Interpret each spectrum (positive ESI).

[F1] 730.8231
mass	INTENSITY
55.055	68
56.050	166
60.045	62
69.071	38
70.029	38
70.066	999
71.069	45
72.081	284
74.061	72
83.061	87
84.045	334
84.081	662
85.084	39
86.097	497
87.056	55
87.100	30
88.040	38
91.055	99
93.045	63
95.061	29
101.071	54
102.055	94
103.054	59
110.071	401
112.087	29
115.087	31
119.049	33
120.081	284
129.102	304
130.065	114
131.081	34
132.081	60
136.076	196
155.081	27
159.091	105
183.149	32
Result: Fragments with one fitting formula: 159.091 C10H11N2+, 132.081 C9H10N+, 130.065 C9H8N+, 120.081 C8H10N+, 110.071 C5H8N3+, 103.054 C8H7+, 102.055 C4H8NO2+, 101.071 C4H9N2O+, 93.045 C5H5N2+, 91.055 C7H7+, 87.056 C3H7N2O+, 86.097 C5H12N+, 84.081 C5H10N+, 84.045 C4H6NO+, 83.061 C4H7N2+, 74.061 C3H8NO+, 72.081 C4H10N+, 70.066 C4H8N+, 60.045 C2H6NO+, 56.050 C3H6N+, 55.055 C4H7+. RT = 150 s

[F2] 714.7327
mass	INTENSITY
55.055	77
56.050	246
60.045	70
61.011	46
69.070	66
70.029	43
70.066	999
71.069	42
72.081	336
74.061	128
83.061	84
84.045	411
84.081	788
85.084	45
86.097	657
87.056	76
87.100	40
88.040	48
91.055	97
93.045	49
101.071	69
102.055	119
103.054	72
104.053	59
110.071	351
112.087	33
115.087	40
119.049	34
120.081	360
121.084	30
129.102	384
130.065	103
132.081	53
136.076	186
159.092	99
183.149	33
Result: Fragments with one fitting formula: 159.092 C10H11N2+, 132.081 C9H10N+, 130.065 C9H8N+, 120.081 C8H10N+, 110.071 C5H8N3+, 103.054 C8H7+, 102.055 C4H8NO2+, 101.071 C4H9N2O+, 91.055 C7H7+, 87.056 C3H7N2O+, 86.097 C5H12N+, 84.081 C5H10N+, 84.045 C4H6NO+, 83.061 C4H7N2+, 74.061 C3H8NO+, 72.081 C4H10N+, 70.066 C4H8N+, 69.070 C5H9+, 60.045 C2H6NO+, 56.050 C3H6N+, 55.055 C4H7+. RT = 150 s

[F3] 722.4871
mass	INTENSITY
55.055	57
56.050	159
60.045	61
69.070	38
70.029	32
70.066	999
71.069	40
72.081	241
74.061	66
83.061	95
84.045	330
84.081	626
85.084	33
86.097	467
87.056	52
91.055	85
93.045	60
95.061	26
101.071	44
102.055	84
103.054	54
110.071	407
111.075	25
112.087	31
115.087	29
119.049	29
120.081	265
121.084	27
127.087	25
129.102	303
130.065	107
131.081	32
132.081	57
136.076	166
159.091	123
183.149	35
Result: Fragments with one fitting formula: 132.081 C9H10N+, 130.065 C9H8N+, 120.081 C8H10N+, 110.071 C5H8N3+, 103.054 C8H7+, 102.055 C4H8NO2+, 93.045 C5H5N2+, 91.055 C7H7+, 87.056 C3H7N2O+, 86.097 C5H12N+, 84.081 C5H10N+, 84.045 C4H6NO+, 83.061 C4H7N2+, 74.061 C3H8NO+, 72.081 C4H10N+, 70.066 C4H8N+, 60.045 C2H6NO+, 56.050 C3H6N+, 55.055 C4H7+. RT = 150 s

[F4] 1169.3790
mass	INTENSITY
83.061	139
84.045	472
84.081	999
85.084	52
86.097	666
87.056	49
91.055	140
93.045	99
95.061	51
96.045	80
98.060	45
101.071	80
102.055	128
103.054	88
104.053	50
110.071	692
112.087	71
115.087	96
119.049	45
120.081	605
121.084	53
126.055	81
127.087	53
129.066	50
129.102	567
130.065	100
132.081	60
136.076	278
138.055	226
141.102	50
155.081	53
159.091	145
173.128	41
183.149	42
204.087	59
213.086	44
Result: Fragments with one fitting formula: 159.091 C10H11N2+, 132.081 C9H10N+, 130.065 C9H8N+, 129.066 C5H9N2O2+, 120.081 C8H10N+, 115.087 C5H11N2O+, 112.087 C5H10N3+, 110.071 C5H8N3+, 103.054 C8H7+, 102.055 C4H8NO2+, 101.071 C4H9N2O+, 96.045 C5H6NO+, 95.061 C5H7N2+, 93.045 C5H5N2+, 91.055 C7H7+, 86.097 C5H12N+, 84.081 C5H10N+, 84.045 C4H6NO+, 83.061 C4H7N2+. RT = 152 s

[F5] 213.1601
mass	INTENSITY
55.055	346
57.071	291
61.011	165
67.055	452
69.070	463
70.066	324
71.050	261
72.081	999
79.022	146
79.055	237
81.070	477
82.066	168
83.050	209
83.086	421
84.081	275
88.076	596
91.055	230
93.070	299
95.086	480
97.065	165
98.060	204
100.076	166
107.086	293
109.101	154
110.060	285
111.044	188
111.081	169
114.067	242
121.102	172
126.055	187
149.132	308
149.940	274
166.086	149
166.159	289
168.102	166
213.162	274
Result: Tentative composition C11H21N2O2+. The call may need more than this one scan. (p = 0.74). RT = 152 s.
Peaks: 213.162 = C11H21N2O2+ (precursor) | 168.102 = C9H14NO2+ (loss of C2H7N) | 126.055 = C6H8NO2+ (loss of C5H13N) | 121.102 = C9H13+ (loss of C2H8N2O2) | 111.081 = C7H11O+ (loss of C4H10N2O) | 111.044 = C6H7O2+ (loss of C5H14N2) | 110.060 = C6H8NO+ (loss of C5H13NO) | 109.101 = C8H13+ (loss of C3H8N2O2) | 107.086 = C8H11+ (loss of C3H10N2O2) | 100.076 = C5H10NO+ (loss of C6H11NO) | 98.060 = C5H8NO+ (loss of C6H13NO) | 97.065 = C6H9O+ (loss of C5H12N2O) | 95.086 = C7H11+ (loss of C4H10N2O2) | 93.070 = C7H9+ (loss of C4H12N2O2) | 91.055 = C7H7+ (loss of C4H14N2O2) | 88.076 = C4H10NO+ (loss of C7H11NO) | 84.081 = C5H10N+ (loss of C6H11NO2) | 83.086 = C6H11+ (loss of C5H10N2O2) | 83.050 = C5H7O+ (loss of C6H14N2O) | 82.066 = C5H8N+ (loss of C6H13NO2) | 81.070 = C6H9+ (loss of C5H12N2O2) | 79.055 = C6H7+ (loss of C5H14N2O2) | 72.081 = C4H10N+ (loss of C7H11NO2) | 71.050 = C4H7O+ (loss of C7H14N2O) | 70.066 = C4H8N+ (loss of C7H13NO2) | 69.070 = C5H9+ (loss of C6H12N2O2) | 67.055 = C5H7+ (loss of C6H14N2O2) | 57.071 = C4H9+ (loss of C7H12N2O2) | 55.055 = C4H7+ (loss of C7H14N2O2)

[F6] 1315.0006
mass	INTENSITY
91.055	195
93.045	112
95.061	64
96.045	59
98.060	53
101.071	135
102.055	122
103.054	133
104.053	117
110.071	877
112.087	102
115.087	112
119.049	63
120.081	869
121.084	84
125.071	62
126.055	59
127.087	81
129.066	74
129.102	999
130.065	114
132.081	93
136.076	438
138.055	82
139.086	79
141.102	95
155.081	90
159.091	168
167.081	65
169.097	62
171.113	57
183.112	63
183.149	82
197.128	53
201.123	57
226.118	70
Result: Fragments with one fitting formula: 159.091 C10H11N2+, 132.081 C9H10N+, 130.065 C9H8N+, 129.066 C5H9N2O2+, 126.055 C6H8NO2+, 120.081 C8H10N+, 115.087 C5H11N2O+, 112.087 C5H10N3+, 110.071 C5H8N3+, 103.054 C8H7+, 102.055 C4H8NO2+, 101.071 C4H9N2O+, 98.060 C5H8NO+, 96.045 C5H6NO+, 95.061 C5H7N2+, 93.045 C5H5N2+, 91.055 C7H7+. RT = 151 s

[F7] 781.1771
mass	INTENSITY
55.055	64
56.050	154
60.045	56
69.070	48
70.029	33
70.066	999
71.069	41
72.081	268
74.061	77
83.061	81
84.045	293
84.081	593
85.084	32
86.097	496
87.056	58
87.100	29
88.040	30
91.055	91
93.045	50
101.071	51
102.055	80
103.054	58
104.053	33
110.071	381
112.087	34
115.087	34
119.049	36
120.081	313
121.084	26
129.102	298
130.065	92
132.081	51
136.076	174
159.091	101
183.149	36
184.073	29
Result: Fragments with one fitting formula: 159.091 C10H11N2+, 132.081 C9H10N+, 130.065 C9H8N+, 120.081 C8H10N+, 110.071 C5H8N3+, 103.054 C8H7+, 102.055 C4H8NO2+, 101.071 C4H9N2O+, 93.045 C5H5N2+, 91.055 C7H7+, 87.056 C3H7N2O+, 86.097 C5H12N+, 84.081 C5H10N+, 84.045 C4H6NO+, 83.061 C4H7N2+, 74.061 C3H8NO+, 72.081 C4H10N+, 70.066 C4H8N+, 60.045 C2H6NO+, 56.050 C3H6N+, 55.055 C4H7+. RT = 155 s

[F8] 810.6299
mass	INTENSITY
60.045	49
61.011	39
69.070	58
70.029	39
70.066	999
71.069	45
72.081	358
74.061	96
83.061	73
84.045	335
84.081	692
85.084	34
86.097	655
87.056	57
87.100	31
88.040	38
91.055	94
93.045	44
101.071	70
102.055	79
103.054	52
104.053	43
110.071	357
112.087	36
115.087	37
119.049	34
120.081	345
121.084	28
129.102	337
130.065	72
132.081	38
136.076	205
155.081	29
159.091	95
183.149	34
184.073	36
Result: Fragments with one fitting formula: 159.091 C10H11N2+, 130.065 C9H8N+, 120.081 C8H10N+, 110.071 C5H8N3+, 103.054 C8H7+, 102.055 C4H8NO2+, 101.071 C4H9N2O+, 91.055 C7H7+, 87.056 C3H7N2O+, 86.097 C5H12N+, 84.081 C5H10N+, 84.045 C4H6NO+, 83.061 C4H7N2+, 74.061 C3H8NO+, 72.081 C4H10N+, 70.066 C4H8N+, 69.070 C5H9+. RT = 152 s

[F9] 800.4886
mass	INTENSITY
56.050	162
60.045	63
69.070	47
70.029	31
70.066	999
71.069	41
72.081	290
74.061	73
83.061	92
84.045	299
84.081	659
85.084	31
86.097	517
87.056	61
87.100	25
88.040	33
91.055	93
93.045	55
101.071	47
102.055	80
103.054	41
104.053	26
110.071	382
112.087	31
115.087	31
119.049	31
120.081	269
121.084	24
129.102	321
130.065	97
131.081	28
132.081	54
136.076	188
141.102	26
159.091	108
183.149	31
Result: Fragments with one fitting formula: 159.091 C10H11N2+, 132.081 C9H10N+, 130.065 C9H8N+, 120.081 C8H10N+, 110.071 C5H8N3+, 102.055 C4H8NO2+, 93.045 C5H5N2+, 91.055 C7H7+, 87.056 C3H7N2O+, 86.097 C5H12N+, 84.081 C5H10N+, 84.045 C4H6NO+, 83.061 C4H7N2+, 74.061 C3H8NO+, 72.081 C4H10N+, 70.066 C4H8N+, 60.045 C2H6NO+, 56.050 C3H6N+. RT = 150 s

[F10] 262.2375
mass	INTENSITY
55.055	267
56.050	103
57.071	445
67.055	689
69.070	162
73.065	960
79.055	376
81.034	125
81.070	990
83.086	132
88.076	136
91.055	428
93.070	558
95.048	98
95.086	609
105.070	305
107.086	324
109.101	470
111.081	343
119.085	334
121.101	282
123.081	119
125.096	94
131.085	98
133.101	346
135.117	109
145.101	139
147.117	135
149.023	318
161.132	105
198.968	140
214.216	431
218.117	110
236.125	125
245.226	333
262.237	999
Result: Tentative composition C14H32NO3+. A better scan would help confirm this. (p = 0.76). RT = 156 s.
Peaks: 262.237 = C14H32NO3+ (precursor) | 214.216 = C13H28NO+ (loss of CH4O2) | 135.117 = C10H15+ (loss of C4H17NO3) | 133.101 = C10H13+ (loss of C4H19NO3) | 125.096 = C8H13O+ (loss of C6H19NO2) | 123.081 = C8H11O+ (loss of C6H21NO2) | 121.101 = C9H13+ (loss of C5H19NO3) | 119.085 = C9H11+ (loss of C5H21NO3) | 111.081 = C7H11O+ (loss of C7H21NO2) | 109.101 = C8H13+ (loss of C6H19NO3) | 107.086 = C8H11+ (loss of C6H21NO3) | 105.070 = C8H9+ (loss of C6H23NO3) | 95.086 = C7H11+ (loss of C7H21NO3) | 93.070 = C7H9+ (loss of C7H23NO3) | 91.055 = C7H7+ (loss of C7H25NO3) | 83.086 = C6H11+ (loss of C8H21NO3) | 81.070 = C6H9+ (loss of C8H23NO3) | 81.034 = C5H5O+ (loss of C9H27NO2) | 79.055 = C6H7+ (loss of C8H25NO3) | 73.065 = C4H9O+ (loss of C10H23NO2) | 69.070 = C5H9+ (loss of C9H23NO3) | 67.055 = C5H7+ (loss of C9H25NO3) | 57.071 = C4H9+ | 55.055 = C4H7+

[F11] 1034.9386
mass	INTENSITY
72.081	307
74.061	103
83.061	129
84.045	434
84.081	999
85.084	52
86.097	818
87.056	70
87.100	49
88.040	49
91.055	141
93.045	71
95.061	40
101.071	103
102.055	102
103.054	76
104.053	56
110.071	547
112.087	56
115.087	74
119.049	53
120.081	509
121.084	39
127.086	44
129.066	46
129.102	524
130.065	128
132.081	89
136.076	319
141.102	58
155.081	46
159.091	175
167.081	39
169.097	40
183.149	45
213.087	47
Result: Fragments with one fitting formula: 159.091 C10H11N2+, 132.081 C9H10N+, 130.065 C9H8N+, 120.081 C8H10N+, 115.087 C5H11N2O+, 112.087 C5H10N3+, 110.071 C5H8N3+, 103.054 C8H7+, 102.055 C4H8NO2+, 101.071 C4H9N2O+, 93.045 C5H5N2+, 91.055 C7H7+, 87.056 C3H7N2O+, 86.097 C5H12N+, 84.081 C5H10N+, 84.045 C4H6NO+, 83.061 C4H7N2+, 74.061 C3H8NO+, 72.081 C4H10N+. RT = 151 s

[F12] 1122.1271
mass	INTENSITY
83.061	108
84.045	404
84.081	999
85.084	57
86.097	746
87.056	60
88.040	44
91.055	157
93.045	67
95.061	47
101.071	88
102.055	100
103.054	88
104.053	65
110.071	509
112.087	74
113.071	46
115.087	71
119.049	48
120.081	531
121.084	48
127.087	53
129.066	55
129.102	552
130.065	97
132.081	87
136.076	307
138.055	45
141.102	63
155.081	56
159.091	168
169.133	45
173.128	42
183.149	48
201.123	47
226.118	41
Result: Fragments with one fitting formula: 159.091 C10H11N2+, 132.081 C9H10N+, 130.065 C9H8N+, 129.066 C5H9N2O2+, 120.081 C8H10N+, 115.087 C5H11N2O+, 112.087 C5H10N3+, 110.071 C5H8N3+, 103.054 C8H7+, 102.055 C4H8NO2+, 101.071 C4H9N2O+, 93.045 C5H5N2+, 91.055 C7H7+, 87.056 C3H7N2O+, 86.097 C5H12N+, 84.081 C5H10N+, 84.045 C4H6NO+, 83.061 C4H7N2+. RT = 151 s

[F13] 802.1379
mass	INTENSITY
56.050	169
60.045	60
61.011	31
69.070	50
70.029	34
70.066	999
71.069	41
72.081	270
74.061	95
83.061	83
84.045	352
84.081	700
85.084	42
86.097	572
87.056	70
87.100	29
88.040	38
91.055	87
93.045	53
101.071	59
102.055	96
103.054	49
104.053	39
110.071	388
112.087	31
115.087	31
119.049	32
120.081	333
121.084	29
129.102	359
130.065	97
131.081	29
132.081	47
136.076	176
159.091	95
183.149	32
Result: Fragments with one fitting formula: 159.091 C10H11N2+, 130.065 C9H8N+, 120.081 C8H10N+, 110.071 C5H8N3+, 102.055 C4H8NO2+, 101.071 C4H9N2O+, 93.045 C5H5N2+, 91.055 C7H7+, 87.056 C3H7N2O+, 86.097 C5H12N+, 84.081 C5H10N+, 84.045 C4H6NO+, 83.061 C4H7N2+, 74.061 C3H8NO+, 72.081 C4H10N+, 70.066 C4H8N+, 69.070 C5H9+, 60.045 C2H6NO+, 56.050 C3H6N+. RT = 155 s

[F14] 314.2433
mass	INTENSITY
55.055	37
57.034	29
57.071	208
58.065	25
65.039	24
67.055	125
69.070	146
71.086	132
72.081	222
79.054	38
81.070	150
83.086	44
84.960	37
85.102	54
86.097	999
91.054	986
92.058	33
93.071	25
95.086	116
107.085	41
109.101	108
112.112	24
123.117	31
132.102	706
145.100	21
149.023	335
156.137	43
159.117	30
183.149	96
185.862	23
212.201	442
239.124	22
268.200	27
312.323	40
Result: Tentative formulas, best first: C16H32N3O3+ (95% of fragment height). If right, neutral C16H31N3O3, [M+H]+. Assuming C16H32N3O3+: fragments: 212.201 C13H26NO+, 183.149 C10H19N2O+, 149.023 C8H5O3+, 132.102 C6H14NO2+, 109.101 C8H13+, 107.085 C8H11+, 95.086 C7H11+, 91.054 C7H7+, 86.097 C5H12N+, 85.102 C6H13+, 83.086 C6H11+, 81.070 C6H9+, 72.081 C4H10N+, 71.086 C5H11+, 69.070 C5H9+, 67.055 C5H7+, 57.071 C4H9+. RT = 154 s

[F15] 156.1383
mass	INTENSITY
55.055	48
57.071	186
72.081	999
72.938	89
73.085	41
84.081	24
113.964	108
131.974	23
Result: Likely formula C9H17NO ([M+H]+, ion C9H18NO+). (p = 0.71). RT = 153 s.
Peaks: 72.081 = C4H10N+ (loss of C5H8O) | 57.071 = C4H9+ (loss of C5H9NO) | 55.055 = C4H7+ (loss of C5H11NO)

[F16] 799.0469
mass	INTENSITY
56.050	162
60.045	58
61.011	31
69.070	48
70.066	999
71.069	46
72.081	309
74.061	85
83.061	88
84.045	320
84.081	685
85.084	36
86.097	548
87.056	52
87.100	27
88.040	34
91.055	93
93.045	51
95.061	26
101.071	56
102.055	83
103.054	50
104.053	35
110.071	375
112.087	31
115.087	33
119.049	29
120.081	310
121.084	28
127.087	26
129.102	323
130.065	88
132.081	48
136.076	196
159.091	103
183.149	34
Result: Fragments with one fitting formula: 159.091 C10H11N2+, 130.065 C9H8N+, 120.081 C8H10N+, 110.071 C5H8N3+, 103.054 C8H7+, 102.055 C4H8NO2+, 101.071 C4H9N2O+, 93.045 C5H5N2+, 91.055 C7H7+, 87.056 C3H7N2O+, 86.097 C5H12N+, 84.081 C5H10N+, 84.045 C4H6NO+, 83.061 C4H7N2+, 74.061 C3H8NO+, 72.081 C4H10N+, 70.066 C4H8N+, 60.045 C2H6NO+, 56.050 C3H6N+. RT = 152 s

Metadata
Mass spectrometer: Q Exactive Plus
This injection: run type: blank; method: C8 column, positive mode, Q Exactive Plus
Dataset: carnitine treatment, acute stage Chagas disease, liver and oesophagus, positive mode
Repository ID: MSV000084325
